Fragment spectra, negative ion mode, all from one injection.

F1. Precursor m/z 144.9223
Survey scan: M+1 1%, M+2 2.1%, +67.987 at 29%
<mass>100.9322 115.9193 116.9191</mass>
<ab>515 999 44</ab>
Reads as inorganic or metal-containing ion. Confidence 0.80. tR 1449 s. Collision energy 21.5.

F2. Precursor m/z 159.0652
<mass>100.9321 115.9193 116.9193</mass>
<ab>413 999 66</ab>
Reads as inorganic or metal-containing ion. Confidence 0.80. The spectrum may be mixed. tR 1453 s. Collision energy 21.5.

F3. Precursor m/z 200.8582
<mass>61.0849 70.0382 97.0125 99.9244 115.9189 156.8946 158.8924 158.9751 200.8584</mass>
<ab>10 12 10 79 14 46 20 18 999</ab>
Reads as inorganic or metal-containing ion. Confidence 0.80. tR 1448 s. Collision energy 21.5.

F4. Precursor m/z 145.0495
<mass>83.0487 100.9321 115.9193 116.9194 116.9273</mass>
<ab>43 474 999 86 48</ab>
Reads as inorganic or metal-containing ion. Confidence 0.80. The spectrum may be mixed. tR 1451 s. Collision energy 21.5.

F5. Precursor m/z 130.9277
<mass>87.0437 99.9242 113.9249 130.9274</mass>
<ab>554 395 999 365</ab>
Reads as inorganic or metal-containing ion. Confidence 0.80. The spectrum may be mixed. tR 1448 s. Collision energy 21.5.

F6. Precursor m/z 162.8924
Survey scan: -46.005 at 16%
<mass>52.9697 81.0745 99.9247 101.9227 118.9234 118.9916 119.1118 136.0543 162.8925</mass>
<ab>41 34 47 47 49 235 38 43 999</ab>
Reads as inorganic or metal-containing ion. A better scan would help confirm this. Confidence 0.78. tR 1453 s. Collision energy 21.5.

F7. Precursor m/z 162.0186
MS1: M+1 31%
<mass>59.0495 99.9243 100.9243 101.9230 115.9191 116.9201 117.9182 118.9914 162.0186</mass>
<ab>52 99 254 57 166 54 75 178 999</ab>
Reads as inorganic or metal-containing ion. Confidence 0.80. tR 1454 s. Collision energy 21.5.

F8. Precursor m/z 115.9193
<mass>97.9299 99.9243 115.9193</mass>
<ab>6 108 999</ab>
Reads as inorganic or metal-containing ion. A better scan would help confirm this. Confidence 0.78. tR 1449 s. Collision energy 21.5.

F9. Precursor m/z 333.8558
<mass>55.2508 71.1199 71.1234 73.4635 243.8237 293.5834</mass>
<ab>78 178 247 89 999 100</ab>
Reads as inorganic or metal-containing ion. A better scan would help confirm this. Confidence 0.78. tR 1450 s. Collision energy 21.5.

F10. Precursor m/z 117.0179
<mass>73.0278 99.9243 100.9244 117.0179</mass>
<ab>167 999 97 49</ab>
Reads as inorganic or metal-containing ion. Confidence 0.80. The spectrum may be mixed. tR 1454 s. Collision energy 21.5.

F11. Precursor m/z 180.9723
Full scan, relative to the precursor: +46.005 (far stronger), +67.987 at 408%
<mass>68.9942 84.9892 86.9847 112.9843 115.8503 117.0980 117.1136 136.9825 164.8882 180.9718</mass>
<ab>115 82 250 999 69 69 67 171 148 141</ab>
Reads as inorganic or metal-containing ion. Confidence 0.80. tR 1450 s. Collision energy 21.5.

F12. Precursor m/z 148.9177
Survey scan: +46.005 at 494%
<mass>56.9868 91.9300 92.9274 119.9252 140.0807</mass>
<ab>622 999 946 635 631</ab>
Reads as inorganic or metal-containing ion. Confidence 0.65. tR 1457 s. Collision energy 21.5.

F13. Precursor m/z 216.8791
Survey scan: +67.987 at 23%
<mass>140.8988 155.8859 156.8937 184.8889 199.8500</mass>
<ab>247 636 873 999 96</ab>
Reads as inorganic or metal-containing ion. Confidence 0.80. tR 1447 s. Collision energy 21.5.

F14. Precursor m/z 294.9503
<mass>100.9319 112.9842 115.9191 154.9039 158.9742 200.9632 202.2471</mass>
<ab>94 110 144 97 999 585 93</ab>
Reads as inorganic or metal-containing ion. Confidence 0.80. tR 1447 s. Collision energy 21.5.

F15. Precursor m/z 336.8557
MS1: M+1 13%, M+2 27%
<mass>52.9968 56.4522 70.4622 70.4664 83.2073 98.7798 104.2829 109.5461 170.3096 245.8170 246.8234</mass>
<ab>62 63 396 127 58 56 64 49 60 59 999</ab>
Reads as inorganic or metal-containing ion. A better scan would help confirm this. Confidence 0.78. tR 1453 s. Collision energy 21.5.

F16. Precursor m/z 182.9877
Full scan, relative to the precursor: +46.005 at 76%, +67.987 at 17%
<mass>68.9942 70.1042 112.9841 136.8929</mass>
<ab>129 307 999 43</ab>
Reads as inorganic or metal-containing ion. A better scan would help confirm this. Confidence 0.78. tR 1448 s. Collision energy 21.5.

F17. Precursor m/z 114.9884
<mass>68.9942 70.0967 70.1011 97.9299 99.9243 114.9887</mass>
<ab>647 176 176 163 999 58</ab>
Reads as inorganic or metal-containing ion. A better scan would help confirm this. Confidence 0.78. The spectrum may be mixed. tR 1448 s. Collision energy 21.5.

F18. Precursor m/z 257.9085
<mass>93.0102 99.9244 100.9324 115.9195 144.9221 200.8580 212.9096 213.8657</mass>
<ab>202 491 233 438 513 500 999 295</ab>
Reads as inorganic or metal-containing ion. Confidence 0.80. tR 1450 s. Collision energy 21.5.

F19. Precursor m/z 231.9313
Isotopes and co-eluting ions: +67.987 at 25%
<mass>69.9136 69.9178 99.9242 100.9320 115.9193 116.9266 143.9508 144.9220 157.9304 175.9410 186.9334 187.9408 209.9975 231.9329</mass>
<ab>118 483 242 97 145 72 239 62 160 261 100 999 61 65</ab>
Reads as inorganic or metal-containing ion. Confidence 0.80. tR 1455 s. Collision energy 21.5.

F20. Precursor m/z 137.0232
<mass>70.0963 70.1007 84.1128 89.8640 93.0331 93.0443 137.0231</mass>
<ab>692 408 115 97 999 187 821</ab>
Reads as inorganic or metal-containing ion. A better scan would help confirm this. Confidence 0.78. The spectrum may be mixed. tR 1453 s. Collision energy 21.5.

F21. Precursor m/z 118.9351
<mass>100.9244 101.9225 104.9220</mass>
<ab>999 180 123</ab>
Reads as inorganic or metal-containing ion. A better scan would help confirm this. Confidence 0.78. The spectrum may be mixed. tR 1448 s. Collision energy 21.5.

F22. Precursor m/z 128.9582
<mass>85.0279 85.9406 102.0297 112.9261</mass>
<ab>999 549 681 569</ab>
Reads as inorganic or metal-containing ion. A better scan would help confirm this. Confidence 0.78. The spectrum may be mixed. tR 1450 s. Collision energy 21.5.

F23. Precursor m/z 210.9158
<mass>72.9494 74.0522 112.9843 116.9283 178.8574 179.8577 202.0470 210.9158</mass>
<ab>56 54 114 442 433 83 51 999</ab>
Reads as inorganic or metal-containing ion. Confidence 0.80. tR 1449 s. Collision energy 21.5.

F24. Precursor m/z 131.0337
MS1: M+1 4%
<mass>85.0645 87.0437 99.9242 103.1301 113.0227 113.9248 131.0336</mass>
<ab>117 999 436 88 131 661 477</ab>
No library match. No formula scored well. Mass differences fit H2O to 113.0227, CO2 to 87.0437. tR 1454 s. Collision energy 21.5.

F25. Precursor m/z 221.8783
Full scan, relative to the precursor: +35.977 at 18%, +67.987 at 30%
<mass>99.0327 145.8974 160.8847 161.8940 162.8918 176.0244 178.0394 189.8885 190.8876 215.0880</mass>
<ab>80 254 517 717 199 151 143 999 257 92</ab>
Reads as inorganic or metal-containing ion. Confidence 0.80. tR 1447 s. Collision energy 21.5.

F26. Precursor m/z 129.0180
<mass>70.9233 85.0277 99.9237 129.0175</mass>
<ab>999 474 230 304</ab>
Reads as inorganic or metal-containing ion. A better scan would help confirm this. Confidence 0.78. The spectrum may be mixed. tR 1454 s. Collision energy 21.5.

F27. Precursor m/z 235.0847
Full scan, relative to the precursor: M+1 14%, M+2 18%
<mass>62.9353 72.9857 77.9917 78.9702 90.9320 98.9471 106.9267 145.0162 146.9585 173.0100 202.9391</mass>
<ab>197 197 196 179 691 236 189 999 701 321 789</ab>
Reads as inorganic or metal-containing ion. A better scan would help confirm this. Confidence 0.78. tR 1448 s. Collision energy 21.5.

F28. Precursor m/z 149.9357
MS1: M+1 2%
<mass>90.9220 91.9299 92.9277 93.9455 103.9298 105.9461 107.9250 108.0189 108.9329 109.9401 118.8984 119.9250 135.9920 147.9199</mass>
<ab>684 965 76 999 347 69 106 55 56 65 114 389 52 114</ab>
Reads as inorganic or metal-containing ion. Confidence 0.80. tR 1447 s. Collision energy 21.5.

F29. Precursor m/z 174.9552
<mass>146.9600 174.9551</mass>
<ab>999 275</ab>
Reads as inorganic or metal-containing ion. Confidence 0.65. tR 1449 s. Collision energy 21.5.

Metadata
Sample origin: Solanum lycopersicum
Acquired on: Thermo Q Exactive Plus Orbitrap
Extract: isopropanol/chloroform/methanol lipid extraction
Treatment: control (no waterlogging)
Material: roots
Method: C30 reversed phase, negative mode
Strain: Moneymaker
Study: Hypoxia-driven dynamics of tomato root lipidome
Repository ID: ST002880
